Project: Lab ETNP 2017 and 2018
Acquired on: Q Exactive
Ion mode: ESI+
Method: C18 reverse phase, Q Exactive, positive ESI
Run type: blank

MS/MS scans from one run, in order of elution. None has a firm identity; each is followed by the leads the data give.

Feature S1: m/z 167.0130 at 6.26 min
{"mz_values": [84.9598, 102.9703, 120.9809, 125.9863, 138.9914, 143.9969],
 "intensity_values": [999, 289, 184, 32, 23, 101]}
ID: Likely inorganic or metal-containing ion.

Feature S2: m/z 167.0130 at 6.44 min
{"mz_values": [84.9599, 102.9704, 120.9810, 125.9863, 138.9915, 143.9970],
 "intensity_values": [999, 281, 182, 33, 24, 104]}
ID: Likely inorganic or metal-containing ion.

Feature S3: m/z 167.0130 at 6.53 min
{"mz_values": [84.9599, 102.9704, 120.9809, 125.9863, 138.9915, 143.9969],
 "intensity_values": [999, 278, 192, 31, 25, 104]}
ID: Likely inorganic or metal-containing ion.

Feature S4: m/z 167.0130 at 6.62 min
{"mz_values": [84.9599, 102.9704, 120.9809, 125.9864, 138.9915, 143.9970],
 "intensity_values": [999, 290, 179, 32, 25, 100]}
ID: Likely inorganic or metal-containing ion.

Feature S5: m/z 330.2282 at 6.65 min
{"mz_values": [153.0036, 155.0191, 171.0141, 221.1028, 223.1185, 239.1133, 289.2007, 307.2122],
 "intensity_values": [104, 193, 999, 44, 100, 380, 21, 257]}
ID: Composition C17H32NO5+; not identified further. A better scan would help confirm this. Much of the strong signal is not assigned to this ion.

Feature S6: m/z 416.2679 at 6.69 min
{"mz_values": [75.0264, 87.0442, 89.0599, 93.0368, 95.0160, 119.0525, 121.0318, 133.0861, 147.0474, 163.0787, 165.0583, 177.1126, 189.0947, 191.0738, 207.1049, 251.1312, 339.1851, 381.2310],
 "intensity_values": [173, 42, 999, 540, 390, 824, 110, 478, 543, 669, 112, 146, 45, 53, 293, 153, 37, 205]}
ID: Losses from the precursor: H2O + NH3 to 381.2310. By mass alone: 133.0861 C6H13O3+, 89.0599 C4H9O2+. Often a marker: 133.0861 (polyethylene glycol unit), 89.0599 (polyethylene glycol unit); isomers are possible. No confident formula. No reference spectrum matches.

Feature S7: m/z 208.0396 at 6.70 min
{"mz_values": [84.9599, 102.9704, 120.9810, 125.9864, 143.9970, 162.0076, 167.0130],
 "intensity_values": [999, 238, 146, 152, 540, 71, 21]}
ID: Probably not a sample metabolite as such: calcium adduct ion, CaC7H10N3O2+.

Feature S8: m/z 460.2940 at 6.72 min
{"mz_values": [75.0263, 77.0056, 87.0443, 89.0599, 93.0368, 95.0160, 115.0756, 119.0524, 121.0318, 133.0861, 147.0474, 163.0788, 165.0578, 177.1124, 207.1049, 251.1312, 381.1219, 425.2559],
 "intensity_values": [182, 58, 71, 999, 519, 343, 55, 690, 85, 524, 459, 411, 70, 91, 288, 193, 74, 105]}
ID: Losses from the precursor: H2O + NH3 to 425.2559. By mass alone: 133.0861 C6H13O3+, 115.0756 C6H11O2+, 89.0599 C4H9O2+, 87.0443 C4H7O2+. Often a marker: 133.0861 (polyethylene glycol unit), 89.0599 (polyethylene glycol unit); isomers are possible. No confident formula. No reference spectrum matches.

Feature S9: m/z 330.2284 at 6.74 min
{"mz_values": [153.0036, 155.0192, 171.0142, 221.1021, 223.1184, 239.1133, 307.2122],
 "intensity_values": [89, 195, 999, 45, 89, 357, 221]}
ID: Composition C17H32NO5+; not identified further. A better scan would help confirm this. Much of the strong signal is not assigned to this ion.

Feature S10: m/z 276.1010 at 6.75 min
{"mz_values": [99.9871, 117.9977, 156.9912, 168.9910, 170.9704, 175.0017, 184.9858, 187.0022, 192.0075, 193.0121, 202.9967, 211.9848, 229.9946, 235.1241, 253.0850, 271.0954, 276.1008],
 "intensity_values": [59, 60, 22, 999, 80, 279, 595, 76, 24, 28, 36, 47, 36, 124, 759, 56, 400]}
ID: Ion formula probably C16H15NNaO2+. This ion alone may not settle the call. Much of the strong signal is not assigned to this ion.

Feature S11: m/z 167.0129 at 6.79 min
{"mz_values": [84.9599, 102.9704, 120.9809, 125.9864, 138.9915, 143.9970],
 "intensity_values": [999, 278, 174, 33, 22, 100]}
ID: Likely inorganic or metal-containing ion.

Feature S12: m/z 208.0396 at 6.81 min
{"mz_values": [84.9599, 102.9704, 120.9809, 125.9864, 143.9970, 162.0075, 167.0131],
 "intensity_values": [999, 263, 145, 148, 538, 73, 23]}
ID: Probably not a sample metabolite as such: calcium adduct ion, CaC7H10N3O2+.

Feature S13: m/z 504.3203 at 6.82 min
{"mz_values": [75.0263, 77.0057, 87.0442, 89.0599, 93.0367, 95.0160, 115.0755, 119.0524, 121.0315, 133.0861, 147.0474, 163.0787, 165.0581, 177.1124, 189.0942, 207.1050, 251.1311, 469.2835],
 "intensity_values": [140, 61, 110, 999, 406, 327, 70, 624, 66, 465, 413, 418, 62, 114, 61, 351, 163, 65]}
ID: By mass alone: 133.0861 C6H13O3+, 115.0755 C6H11O2+, 89.0599 C4H9O2+, 87.0442 C4H7O2+. Often a marker: 133.0861 (polyethylene glycol unit), 89.0599 (polyethylene glycol unit); isomers are possible. No confident formula. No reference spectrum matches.

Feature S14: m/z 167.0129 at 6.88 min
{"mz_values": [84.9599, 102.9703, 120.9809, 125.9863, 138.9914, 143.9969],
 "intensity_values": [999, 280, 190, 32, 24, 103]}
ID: Likely inorganic or metal-containing ion.

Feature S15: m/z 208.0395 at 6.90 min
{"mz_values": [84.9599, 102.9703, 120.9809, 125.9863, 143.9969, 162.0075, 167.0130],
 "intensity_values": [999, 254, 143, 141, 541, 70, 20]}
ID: Probably not a sample metabolite as such: calcium adduct ion, CaC7H10N3O2+.

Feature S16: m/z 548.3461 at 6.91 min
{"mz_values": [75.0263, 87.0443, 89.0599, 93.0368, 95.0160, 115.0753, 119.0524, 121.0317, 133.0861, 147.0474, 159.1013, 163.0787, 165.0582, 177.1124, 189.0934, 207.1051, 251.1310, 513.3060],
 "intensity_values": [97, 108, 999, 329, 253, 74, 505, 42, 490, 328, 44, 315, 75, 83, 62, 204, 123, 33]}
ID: By mass alone: 133.0861 C6H13O3+, 89.0599 C4H9O2+, 87.0443 C4H7O2+. Often a marker: 133.0861 (polyethylene glycol unit), 89.0599 (polyethylene glycol unit); isomers are possible. No confident formula. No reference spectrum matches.

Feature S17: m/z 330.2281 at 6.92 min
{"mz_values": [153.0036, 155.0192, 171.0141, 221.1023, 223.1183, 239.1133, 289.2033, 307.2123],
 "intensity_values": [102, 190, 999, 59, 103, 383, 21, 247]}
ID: Ion formula probably C17H32NO5+. This ion alone may not settle the call. Much of the strong signal is not assigned to this ion.

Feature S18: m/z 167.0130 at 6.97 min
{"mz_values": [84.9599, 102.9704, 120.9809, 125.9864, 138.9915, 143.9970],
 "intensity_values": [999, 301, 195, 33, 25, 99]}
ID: Likely inorganic or metal-containing ion.

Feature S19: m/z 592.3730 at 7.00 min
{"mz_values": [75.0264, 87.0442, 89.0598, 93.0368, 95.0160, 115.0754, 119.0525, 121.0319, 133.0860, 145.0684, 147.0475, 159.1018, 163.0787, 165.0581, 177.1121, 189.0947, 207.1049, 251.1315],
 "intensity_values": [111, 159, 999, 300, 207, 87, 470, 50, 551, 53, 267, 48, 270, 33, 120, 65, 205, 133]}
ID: By mass alone: 133.0860 C6H13O3+, 115.0754 C6H11O2+, 89.0598 C4H9O2+, 87.0442 C4H7O2+. Often a marker: 133.0860 (polyethylene glycol unit), 89.0598 (polyethylene glycol unit); isomers are possible. No confident formula. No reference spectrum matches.

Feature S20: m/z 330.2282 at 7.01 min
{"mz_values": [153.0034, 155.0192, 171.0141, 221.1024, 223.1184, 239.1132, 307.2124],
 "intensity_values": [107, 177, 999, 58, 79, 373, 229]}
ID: Ion formula probably C17H32NO5+. This ion alone may not settle the call. Much of the strong signal is not assigned to this ion.

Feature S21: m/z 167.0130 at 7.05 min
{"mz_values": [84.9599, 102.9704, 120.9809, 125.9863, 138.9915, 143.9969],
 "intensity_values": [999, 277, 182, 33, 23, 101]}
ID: Likely inorganic or metal-containing ion.

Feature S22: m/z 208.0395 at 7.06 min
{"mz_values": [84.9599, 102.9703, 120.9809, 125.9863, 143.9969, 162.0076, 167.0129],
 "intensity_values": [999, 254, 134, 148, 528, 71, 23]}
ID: Probably not a sample metabolite as such: calcium adduct ion, CaC7H10N3O2+.

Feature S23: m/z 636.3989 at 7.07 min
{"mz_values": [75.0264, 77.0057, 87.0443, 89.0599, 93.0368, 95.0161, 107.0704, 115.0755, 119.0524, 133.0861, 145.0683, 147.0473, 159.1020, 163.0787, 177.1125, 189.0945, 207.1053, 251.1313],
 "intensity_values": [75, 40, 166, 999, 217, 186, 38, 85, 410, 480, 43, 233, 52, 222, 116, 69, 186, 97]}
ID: By mass alone: 159.1020 C8H15O3+, 133.0861 C6H13O3+, 115.0755 C6H11O2+, 89.0599 C4H9O2+, 87.0443 C4H7O2+. Often a marker: 133.0861 (polyethylene glycol unit), 89.0599 (polyethylene glycol unit); isomers are possible. No confident formula. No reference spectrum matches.

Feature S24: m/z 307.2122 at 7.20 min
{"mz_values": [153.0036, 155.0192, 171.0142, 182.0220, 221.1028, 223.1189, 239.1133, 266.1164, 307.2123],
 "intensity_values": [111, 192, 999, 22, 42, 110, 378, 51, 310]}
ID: Ion formula probably C15H31O6+. This ion alone may not settle the call. Much of the strong signal is not assigned to this ion.

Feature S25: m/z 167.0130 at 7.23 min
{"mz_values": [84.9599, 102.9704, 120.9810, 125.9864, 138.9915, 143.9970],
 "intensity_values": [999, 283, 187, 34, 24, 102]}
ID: Likely inorganic or metal-containing ion.
